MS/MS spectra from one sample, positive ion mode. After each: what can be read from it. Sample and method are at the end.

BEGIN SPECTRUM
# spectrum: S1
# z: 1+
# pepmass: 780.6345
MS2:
> pk 86.0969 5 "C5H12N+"
> pk 104.1072 100 "C5H14NO+"
> pk 105.1105 4
> pk 132.1019 26 "C6H14NO2+"
> pk 184.0731 4
> pk 219.1742 11 "C15H23O+"
> pk 780.6337 10 "C46H86NO8+ precursor"
END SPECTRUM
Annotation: Ion formula probably C46H86NO8+. tR 3416 s.

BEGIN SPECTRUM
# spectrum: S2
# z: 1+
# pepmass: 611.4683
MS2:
> pk 67.0549 65 "C5H7+"
> pk 81.0704 97 "C6H9+"
> pk 93.0702 58 "C7H9+"
> pk 95.0859 93 "C7H11+"
> pk 107.0858 51 "C8H11+"
> pk 109.1014 49 "C8H13+"
> pk 119.0856 50 "C9H11+"
> pk 121.1012 57 "C9H13+"
> pk 133.1011 52 "C10H13+"
> pk 135.1168 44 "C10H15+"
> pk 147.1166 53 "C11H15+"
> pk 159.1166 44 "C12H15+"
> pk 161.1323 46 "C12H17+"
> pk 259.2049 49 "C18H27O+"
> pk 531.2377 82
> pk 532.2417 100
> pk 560.2358 48
> pk 592.2632 51
END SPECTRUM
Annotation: Ion formula probably C39H63O5+. A better scan would help confirm this. tR 3415 s.

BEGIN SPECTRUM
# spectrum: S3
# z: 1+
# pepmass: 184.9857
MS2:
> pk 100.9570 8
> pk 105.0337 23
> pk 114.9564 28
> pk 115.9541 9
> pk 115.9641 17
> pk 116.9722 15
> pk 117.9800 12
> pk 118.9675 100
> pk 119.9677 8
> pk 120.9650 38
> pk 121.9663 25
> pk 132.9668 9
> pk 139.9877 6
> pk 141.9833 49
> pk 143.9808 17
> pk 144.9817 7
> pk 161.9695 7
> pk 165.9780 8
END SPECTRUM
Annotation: Reads as inorganic or metal-containing ion. tR 3414 s.

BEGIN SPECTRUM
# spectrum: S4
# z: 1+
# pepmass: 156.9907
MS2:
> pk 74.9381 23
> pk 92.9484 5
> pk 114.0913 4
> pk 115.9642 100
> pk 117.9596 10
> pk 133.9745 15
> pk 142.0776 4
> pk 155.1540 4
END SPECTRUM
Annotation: Reads as inorganic or metal-containing ion. tR 3412 s.

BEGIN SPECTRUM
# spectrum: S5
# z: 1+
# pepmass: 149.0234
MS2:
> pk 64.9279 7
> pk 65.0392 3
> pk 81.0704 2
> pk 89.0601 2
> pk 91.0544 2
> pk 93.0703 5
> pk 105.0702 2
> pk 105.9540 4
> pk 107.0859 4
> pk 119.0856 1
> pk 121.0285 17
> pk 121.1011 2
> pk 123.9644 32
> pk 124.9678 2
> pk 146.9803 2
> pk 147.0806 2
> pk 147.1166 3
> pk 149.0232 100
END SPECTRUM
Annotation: Ion formula probably C8H5O3+. May be an in-source fragment. tR 3414 s.

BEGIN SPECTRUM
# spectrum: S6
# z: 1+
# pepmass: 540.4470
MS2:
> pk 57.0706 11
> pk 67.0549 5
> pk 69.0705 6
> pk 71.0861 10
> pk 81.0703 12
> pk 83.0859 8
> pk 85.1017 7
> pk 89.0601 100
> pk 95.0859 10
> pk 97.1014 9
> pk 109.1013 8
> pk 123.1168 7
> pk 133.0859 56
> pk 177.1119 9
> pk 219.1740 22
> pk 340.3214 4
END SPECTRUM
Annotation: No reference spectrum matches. No confident formula. Low-mass fragments fit 133.0859 C6H13O3+, 123.1168 C9H15+, 109.1013 C8H13+, 97.1014 C7H13+, 95.0859 C7H11+, 89.0601 C4H9O2+, 85.1017 C6H13+, 83.0859 C6H11+, 81.0703 C6H9+, 71.0861 C5H11+. Often a marker: 133.0859 (polyethylene glycol unit), 89.0601 (polyethylene glycol unit); isomers are possible. tR 3415 s.

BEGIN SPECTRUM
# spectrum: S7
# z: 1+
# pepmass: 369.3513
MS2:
> pk 57.0706 74 "C4H9+"
> pk 71.0861 61 "C5H11+"
> pk 73.0474 46
> pk 81.0704 42 "C6H9+"
> pk 83.0860 31 "C6H11+"
> pk 85.1017 32 "C6H13+"
> pk 91.0580 43
> pk 95.0859 60 "C7H11+"
> pk 109.1014 45 "C8H13+"
> pk 112.0283 100
> pk 129.0547 25
> pk 135.1167 33 "C10H15+"
> pk 147.1166 39 "C11H15+"
> pk 161.1324 32 "C12H17+"
> pk 223.0486 54
> pk 231.1425 89
> pk 285.0091 50
> pk 313.2043 58
END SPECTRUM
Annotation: Ion formula probably C27H45+. tR 3415 s.

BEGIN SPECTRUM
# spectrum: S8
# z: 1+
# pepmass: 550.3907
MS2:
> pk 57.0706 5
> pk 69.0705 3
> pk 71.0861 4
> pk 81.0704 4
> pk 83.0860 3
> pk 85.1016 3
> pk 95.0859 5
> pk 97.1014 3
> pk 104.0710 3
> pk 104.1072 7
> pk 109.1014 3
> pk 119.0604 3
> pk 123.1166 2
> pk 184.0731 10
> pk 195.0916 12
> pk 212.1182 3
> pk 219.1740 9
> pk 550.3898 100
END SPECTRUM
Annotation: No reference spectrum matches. No confident formula. Low-mass fragments fit 123.1166 C9H15+, 119.0604 C7H7N2+, 109.1014 C8H13+, 104.1072 C5H14NO+, 104.0710 C4H10NO2+, 97.1014 C7H13+, 95.0859 C7H11+, 85.1016 C6H13+, 83.0860 C6H11+, 81.0704 C6H9+. Often a marker: 104.1072 (choline); isomers are possible. tR 3413 s.

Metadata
Organism or sample type: Nelumbo nucifera
Instrument: Q Exactive
Study design: Lotus leaf (Nelumbinis Folium) was analysed by LC-MS/MS for a GNPS molecular networking workshop.
Run details: method: Q Exactive; material: leaf
Dataset: Workshop molecular network
Keywords: Lotus leaf (Nelumbinis Folium), GNPS
MassIVE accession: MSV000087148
